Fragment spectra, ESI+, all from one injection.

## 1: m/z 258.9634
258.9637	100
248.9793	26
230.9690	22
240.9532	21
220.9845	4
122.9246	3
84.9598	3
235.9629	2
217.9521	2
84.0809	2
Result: Reads as inorganic or metal-containing ion. Eluted at 0.9 min.

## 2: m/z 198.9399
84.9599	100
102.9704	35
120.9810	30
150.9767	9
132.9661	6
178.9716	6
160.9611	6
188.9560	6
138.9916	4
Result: Reads as inorganic or metal-containing ion. Eluted at 0.9 min.

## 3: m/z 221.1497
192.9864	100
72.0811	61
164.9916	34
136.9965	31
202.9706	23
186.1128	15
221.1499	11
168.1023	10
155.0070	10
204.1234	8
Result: Mass differences fit H2O + NH3 to 186.1128. C9H21N2O4+; most likely C9H20N2O4 as [M+H]+. No structure assigned. Eluted at 0.9 min.

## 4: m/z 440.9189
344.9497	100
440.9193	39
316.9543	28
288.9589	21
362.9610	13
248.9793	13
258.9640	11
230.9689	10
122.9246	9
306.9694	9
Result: Reads as inorganic or metal-containing ion. Eluted at 0.9 min.

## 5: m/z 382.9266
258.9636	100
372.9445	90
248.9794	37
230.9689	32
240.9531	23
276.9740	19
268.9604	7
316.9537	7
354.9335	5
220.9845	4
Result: Reads as inorganic or metal-containing ion. Eluted at 0.9 min.

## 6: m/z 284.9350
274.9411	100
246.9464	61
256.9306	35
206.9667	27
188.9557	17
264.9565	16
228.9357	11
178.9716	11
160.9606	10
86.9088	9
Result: Reads as inorganic or metal-containing ion. Eluted at 0.9 min.

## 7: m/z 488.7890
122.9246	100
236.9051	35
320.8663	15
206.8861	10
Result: Reads as inorganic or metal-containing ion. Eluted at 0.9 min.

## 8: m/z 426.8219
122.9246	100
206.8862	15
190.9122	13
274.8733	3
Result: Reads as inorganic or metal-containing ion. Eluted at 1.0 min.

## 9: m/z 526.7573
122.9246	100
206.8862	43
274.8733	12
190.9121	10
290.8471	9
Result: Reads as inorganic or metal-containing ion. Eluted at 1.0 min.

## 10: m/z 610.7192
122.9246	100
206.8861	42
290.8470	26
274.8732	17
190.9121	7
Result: Reads as inorganic or metal-containing ion. Eluted at 1.0 min.

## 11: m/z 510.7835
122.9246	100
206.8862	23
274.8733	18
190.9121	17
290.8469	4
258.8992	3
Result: Reads as inorganic or metal-containing ion. Eluted at 1.0 min.

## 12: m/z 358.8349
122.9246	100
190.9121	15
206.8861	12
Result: Reads as inorganic or metal-containing ion. Eluted at 1.0 min.

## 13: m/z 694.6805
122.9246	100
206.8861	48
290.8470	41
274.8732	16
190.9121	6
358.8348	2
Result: Reads as inorganic or metal-containing ion. Eluted at 1.0 min.

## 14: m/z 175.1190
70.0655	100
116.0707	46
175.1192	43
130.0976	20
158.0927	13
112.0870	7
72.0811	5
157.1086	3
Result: Mass differences fit NH3 to 158.0927, CH3NO to 130.0976. Likely Arginine, NC(N)=NCCCC(N)C(=O)O (C6H14N4O2, [M+H]+). Class: Carboxylic acids and derivatives. Eluted at 1.0 min.
Chance of each structure for C6H14N4O2 [M+H]+: Arginine, NC(N)=NCCCC(N)C(=O)O 84%; none of these 16%

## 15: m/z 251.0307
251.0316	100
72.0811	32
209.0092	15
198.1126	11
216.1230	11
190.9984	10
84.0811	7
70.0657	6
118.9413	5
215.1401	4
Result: Formula: undetermined. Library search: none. Eluted at 1.0 min.

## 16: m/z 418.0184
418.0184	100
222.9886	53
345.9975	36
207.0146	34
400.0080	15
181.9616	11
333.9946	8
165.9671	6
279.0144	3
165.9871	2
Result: Mass differences fit H2O to 400.0080. Ranked ion formulas (unconfirmed): C16H17ClNO6S2+ (94% of fragment height). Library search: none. Eluted at 1.0 min.

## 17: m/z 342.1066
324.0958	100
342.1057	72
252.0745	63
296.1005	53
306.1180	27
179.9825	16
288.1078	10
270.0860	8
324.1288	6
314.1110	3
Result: Mass differences fit H2O to 324.0958, CH2O2 to 296.1005. Tentatively Nicotianamine, NC(CCNC(CCN1CCC1C(=O)O)C(=O)O)C(=O)O (C12H21N3O6, [M+K]+). Class: Carboxylic acids and derivatives. Another ion of the same compound would help confirm this. Eluted at 1.1 min.

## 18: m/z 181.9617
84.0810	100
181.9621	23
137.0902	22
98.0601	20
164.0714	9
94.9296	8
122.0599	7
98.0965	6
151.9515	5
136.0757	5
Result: Formula: undetermined. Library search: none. Eluted at 1.1 min.

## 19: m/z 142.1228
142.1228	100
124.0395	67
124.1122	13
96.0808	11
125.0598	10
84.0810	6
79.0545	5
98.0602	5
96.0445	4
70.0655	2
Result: Mass differences fit H2O to 124.1122, C2H6O to 96.0808. C8H16NO+; most likely C8H15NO as [M+H]+. No structure assigned. Eluted at 1.1 min.

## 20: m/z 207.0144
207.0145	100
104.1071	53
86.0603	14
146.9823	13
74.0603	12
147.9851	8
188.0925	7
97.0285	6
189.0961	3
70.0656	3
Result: Formula: undetermined. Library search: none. Eluted at 1.1 min.

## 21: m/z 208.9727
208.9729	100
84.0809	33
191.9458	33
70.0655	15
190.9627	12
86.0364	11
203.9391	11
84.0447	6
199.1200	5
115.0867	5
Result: Reads as inorganic or metal-containing ion. This scan alone may not settle the call. Eluted at 1.1 min.

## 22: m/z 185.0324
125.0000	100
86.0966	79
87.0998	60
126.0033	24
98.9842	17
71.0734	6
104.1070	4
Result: Best ion formula, uncertain: C5H10KN2O3+. Another ion of the same compound would help confirm this. Eluted at 1.1 min.

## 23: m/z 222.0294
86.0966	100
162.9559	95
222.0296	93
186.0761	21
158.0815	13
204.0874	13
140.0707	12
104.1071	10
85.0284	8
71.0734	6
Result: Mass differences fit C3H9N to 162.9559. Likely Phosphocholine, C[N+](C)(C)CCOP(=O)([O-])O (C5H14NO4P, [M+K]+). Eluted at 1.1 min.
Chance of each structure for C5H14NO4P [M+K]+: Phosphocholine, C[N+](C)(C)CCOP(=O)([O-])O 87%; none of these 13%

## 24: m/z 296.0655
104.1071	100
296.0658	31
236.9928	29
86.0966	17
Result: Mass differences fit C3H9N to 236.9928. Likely Glycero-3-phosphocholine, C[N+](C)(C)CCOP(=O)([O-])OCC(O)CO (C8H20NO6P, [M+K]+). Eluted at 1.1 min.
Chance of each structure for C8H20NO6P [M+K]+: Glycero-3-phosphocholine, C[N+](C)(C)CCOP(=O)([O-])OCC(O)CO 87%; none of these 13%

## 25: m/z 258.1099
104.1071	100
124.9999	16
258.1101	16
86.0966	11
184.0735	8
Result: Low-mass fragments fit 104.1071 C5H14NO+, 86.0966 C5H12N+. Commonly read as 104.1071 (choline), though other structures fit. Ranked ion formulas (unconfirmed): C8H21NO6P+ (100% of fragment height); C10H21KNO4+ (100% of fragment height); C13H17NNaO3+ (100% of fragment height). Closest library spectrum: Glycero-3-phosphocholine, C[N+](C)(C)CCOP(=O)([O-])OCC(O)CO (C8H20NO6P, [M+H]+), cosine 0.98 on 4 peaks; too weak to name it. Eluted at 1.1 min.

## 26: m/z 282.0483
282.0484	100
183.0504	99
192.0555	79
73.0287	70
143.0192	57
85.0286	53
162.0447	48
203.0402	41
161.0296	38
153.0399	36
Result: Low-mass fragments fit 85.0286 C4H5O2+, 73.0287 C3H5O2+. Formula: undetermined. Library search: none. Eluted at 1.1 min.

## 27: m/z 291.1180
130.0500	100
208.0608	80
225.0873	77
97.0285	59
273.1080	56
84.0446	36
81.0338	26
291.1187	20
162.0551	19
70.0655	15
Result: Mass differences fit H2O to 273.1080. C11H19N2O7+; most likely C11H18N2O7 as [M+H]+. No structure assigned. Class: Carboxylic acids and derivatives. Eluted at 1.1 min.
Chance of each structure: Chrysopine, NC(=O)CCC1NCC2(OCC(O)C(O)C2O)OC1=O as [M+H]+ 25%; NC(=O)CCC(NCC(=O)C(O)C(O)C(O)CO)C(=O)O as [M+H-H2O]+ 21%; none of these 54%

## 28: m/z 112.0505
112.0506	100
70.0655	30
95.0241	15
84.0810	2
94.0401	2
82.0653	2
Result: Mass differences fit NH3 to 95.0241. C4H6N3O+; most likely C4H5N3O as [M+H]+. No structure assigned. Eluted at 1.1 min.

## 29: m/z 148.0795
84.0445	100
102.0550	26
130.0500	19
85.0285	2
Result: Likely Glutamine, NC(=O)CCC(N)C(=O)O (C5H10N2O3, [M+H]+). The selected precursor is its M+1 isotope peak. Eluted at 1.1 min.

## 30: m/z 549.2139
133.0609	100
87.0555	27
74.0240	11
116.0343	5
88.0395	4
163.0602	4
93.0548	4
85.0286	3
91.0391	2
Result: Low-mass fragments fit 116.0343 C4H6NO3+, 87.0555 C3H7N2O+, 74.0240 C2H4NO2+. Ranked ion formulas (unconfirmed): C19H37N2O16+ (100% of fragment height). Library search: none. Eluted at 1.1 min.

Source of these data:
Source: Solanum lycopersicum
MS platform: Q Exactive
Sample metadata: extract: methanol-water (1:1); material: Seedling; time: 1 days post planting; method: Scherzo column, positive ESI, Q Exactive
Dataset: Tomato Endophyte Positive Mode
